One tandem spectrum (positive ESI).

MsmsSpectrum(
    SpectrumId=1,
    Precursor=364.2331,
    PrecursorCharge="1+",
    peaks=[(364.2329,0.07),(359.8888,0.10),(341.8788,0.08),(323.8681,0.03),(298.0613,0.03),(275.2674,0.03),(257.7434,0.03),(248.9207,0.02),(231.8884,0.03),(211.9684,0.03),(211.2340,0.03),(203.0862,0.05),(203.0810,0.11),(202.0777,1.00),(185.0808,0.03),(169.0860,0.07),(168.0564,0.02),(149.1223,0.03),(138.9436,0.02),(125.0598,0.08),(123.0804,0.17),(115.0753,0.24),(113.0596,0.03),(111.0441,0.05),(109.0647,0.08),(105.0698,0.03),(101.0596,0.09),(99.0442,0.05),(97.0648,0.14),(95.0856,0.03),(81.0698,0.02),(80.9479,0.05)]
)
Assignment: Small ions: 125.0598 C7H9O2+, 115.0753 C6H11O2+, 109.0647 C7H9O+, 101.0596 C5H9O2+, 99.0442 C5H7O2+, 97.0648 C6H9O+. No confident formula. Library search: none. RT = 217 s

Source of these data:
MS platform: Orbitrap Exploris 120
Study design: Interlaboratory LC-MS comparison of marine dissolved organic matter and algal extracts. Samples include an algal extract, a marine DOM sample, and mixtures of the two at different ratios, measured in triplicate with blanks and QC.
Method: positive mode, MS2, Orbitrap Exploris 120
Run type: blank
Dataset: DOM Interlab LCMS Study - Lab 19
